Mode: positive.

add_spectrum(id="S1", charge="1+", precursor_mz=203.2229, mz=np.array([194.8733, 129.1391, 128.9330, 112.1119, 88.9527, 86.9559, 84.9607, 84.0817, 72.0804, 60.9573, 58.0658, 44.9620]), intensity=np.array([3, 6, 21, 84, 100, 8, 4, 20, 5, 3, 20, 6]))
[M+H]+ of C10H26N4, probably Spermine, NCCCNCCCCNCCCN. Some main peaks are unassigned, so the spectrum may be mixed.

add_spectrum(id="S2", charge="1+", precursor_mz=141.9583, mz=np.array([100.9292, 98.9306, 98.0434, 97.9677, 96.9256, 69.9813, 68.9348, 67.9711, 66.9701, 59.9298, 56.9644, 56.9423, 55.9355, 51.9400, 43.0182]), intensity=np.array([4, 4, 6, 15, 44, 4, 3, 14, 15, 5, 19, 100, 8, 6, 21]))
Reads as inorganic or metal-containing ion. Estimated probability 0.80.

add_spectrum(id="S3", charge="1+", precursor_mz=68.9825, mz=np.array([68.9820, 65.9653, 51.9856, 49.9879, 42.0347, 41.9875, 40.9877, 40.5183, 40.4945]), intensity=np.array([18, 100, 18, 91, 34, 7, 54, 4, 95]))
Reads as inorganic or metal-containing ion. Estimated probability 0.80.

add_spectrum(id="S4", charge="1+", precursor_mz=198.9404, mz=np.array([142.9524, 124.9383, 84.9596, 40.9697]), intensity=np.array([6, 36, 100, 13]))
Reads as inorganic or metal-containing ion. Estimated probability 0.80.

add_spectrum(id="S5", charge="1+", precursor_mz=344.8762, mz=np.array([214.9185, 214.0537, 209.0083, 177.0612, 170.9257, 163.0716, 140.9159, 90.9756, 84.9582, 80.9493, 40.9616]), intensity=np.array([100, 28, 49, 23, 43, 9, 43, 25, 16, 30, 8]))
Reads as inorganic or metal-containing ion. Estimated probability 0.80.

add_spectrum(id="S6", charge="1+", precursor_mz=381.0251, mz=np.array([381.0234, 363.0054, 337.0345, 336.0187, 335.0211, 323.0207, 321.0070, 309.7883, 309.0084, 295.0268, 293.0070, 269.0431, 256.0415, 255.0312, 253.0172, 225.0192, 206.8928, 201.0952, 199.9896, 196.8680, 160.0314, 153.9856, 138.9069, 132.0002, 80.9475]), intensity=np.array([100, 2, 16, 2, 18, 21, 6, 1, 1, 3, 1, 3, 2, 15, 4, 2, 6, 1, 27, 3, 5, 1, 5, 3, 21]), annotation=["precursor", "", "", "", "C13H8ClF4N2O2+", "C12H8ClF4N2O2+", "", "", "", "C13H9ClFN2O3+", "", "C10H9F4O4+", "C11H8F2NO4+", "", "C11H7ClFN2O2+", "", "", "", "", "", "C7H8ClFN+", "", "", "C5H4ClFN+", ""])
Tentative composition C14H10ClF4N2O4+. Estimated probability 0.65.
Ranked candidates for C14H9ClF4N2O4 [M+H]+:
0.19 flufenpyr, Cc1c(C(F)(F)F)cnn(-c2cc(OCC(=O)O)c(Cl)cc2F)c1=O
0.81 not listed

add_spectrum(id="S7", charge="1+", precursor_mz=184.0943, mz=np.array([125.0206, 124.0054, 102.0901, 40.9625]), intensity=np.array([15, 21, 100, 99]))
The ion is C7H15NNaO3+. Another ion of the same compound would help confirm this. Some main peaks are unassigned, so the spectrum may be mixed.

add_spectrum(id="S8", charge="1+", precursor_mz=72.0810, mz=np.array([72.0809, 57.0577, 56.0497, 55.0545, 53.0391, 44.0499, 42.0343]), intensity=np.array([9, 100, 41, 57, 5, 4, 39]), annotation=["precursor", "", "C3H6N+", "C4H7+", "", "C2H6N+", "C2H4N+"])
Ion C4H10N+, likely [M+H]+ of C4H9N; structure open. Estimated probability 0.97.

add_spectrum(id="S9", charge="1+", precursor_mz=72.0810, mz=np.array([72.0806, 57.0577, 56.0497, 55.0545, 53.0389, 44.0500, 42.0344]), intensity=np.array([9, 100, 39, 56, 5, 4, 43]), annotation=["precursor", "", "C3H6N+", "C4H7+", "", "", "C2H4N+"])
Ion C4H10N+, likely [M+H]+ of C4H9N; structure open. Estimated probability 0.97.

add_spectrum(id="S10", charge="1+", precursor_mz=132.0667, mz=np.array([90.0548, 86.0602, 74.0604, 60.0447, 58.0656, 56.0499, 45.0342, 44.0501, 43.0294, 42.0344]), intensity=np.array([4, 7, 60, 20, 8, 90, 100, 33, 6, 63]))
Low-mass fragments fit 86.0602 C4H8NO+, 74.0604 C3H8NO+, 60.0447 C2H6NO+, 58.0656 C3H8N+, 56.0499 C3H6N+.

add_spectrum(id="S11", charge="1+", precursor_mz=85.0285, mz=np.array([85.0281, 57.0523, 57.0339, 56.0498, 44.9974, 43.0180, 42.0340, 41.0397, 40.9703]), intensity=np.array([100, 13, 82, 6, 96, 23, 9, 17, 14]), annotation=["precursor", "", "C3H5O+", "", "CHO2+", "C2H3O+", "", "", ""])
Tentative composition C4H5O2+. The call may need more than this one scan. Estimated probability 0.84.
Ranked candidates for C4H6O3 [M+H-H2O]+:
0.13 Succinic acid semialdehyde, O=CCCC(=O)O
0.87 not listed

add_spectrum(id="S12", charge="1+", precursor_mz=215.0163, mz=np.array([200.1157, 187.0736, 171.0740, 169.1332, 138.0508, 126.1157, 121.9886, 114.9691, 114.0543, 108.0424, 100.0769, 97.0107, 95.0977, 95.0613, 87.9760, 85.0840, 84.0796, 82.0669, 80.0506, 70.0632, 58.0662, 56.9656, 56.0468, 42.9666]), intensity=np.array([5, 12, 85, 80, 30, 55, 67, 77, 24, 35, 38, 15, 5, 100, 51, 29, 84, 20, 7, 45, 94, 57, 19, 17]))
No confident match or formula.

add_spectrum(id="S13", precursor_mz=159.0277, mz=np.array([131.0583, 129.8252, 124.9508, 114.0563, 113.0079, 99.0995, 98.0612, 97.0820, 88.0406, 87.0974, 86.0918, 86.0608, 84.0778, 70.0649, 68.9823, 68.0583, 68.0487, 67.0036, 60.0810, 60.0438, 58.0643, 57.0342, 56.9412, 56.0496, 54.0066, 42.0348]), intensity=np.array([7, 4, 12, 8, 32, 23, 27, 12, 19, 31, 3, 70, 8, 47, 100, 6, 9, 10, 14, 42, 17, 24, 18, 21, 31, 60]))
No annotation.

add_spectrum(id="S14", charge="1+", precursor_mz=72.0810, mz=np.array([72.0806, 57.0576, 56.0494, 55.0543, 55.0182, 53.0396, 42.0343]), intensity=np.array([7, 100, 49, 54, 6, 4, 41]), annotation=["precursor", "", "C3H6N+", "C4H7+", "", "", "C2H4N+"])
Ion C4H10N+, likely [M+H]+ of C4H9N; structure open. Estimated probability 0.97.

add_spectrum(id="S15", charge="1+", precursor_mz=72.0810, mz=np.array([72.0809, 57.0576, 56.0496, 55.0549, 53.0374, 44.0494, 42.0340]), intensity=np.array([18, 100, 59, 42, 4, 6, 41]), annotation=["precursor", "", "C3H6N+", "C4H7+", "", "C2H6N+", "C2H4N+"])
Ion C4H10N+, likely [M+H]+ of C4H9N; structure open. Estimated probability 0.97.

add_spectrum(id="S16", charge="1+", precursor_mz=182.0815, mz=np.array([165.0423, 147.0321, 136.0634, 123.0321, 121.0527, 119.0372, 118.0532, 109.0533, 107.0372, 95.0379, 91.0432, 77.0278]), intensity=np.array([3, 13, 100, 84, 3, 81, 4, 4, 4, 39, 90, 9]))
The ion is C9H12NO3+.

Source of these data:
Species: Homo sapiens
Acquired on: 6545 Q-TOF LC/MS
Sample metadata: dose: 05 uL injection
Data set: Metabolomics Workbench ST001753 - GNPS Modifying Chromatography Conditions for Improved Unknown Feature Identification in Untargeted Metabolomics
Tags: GNPS
MassIVE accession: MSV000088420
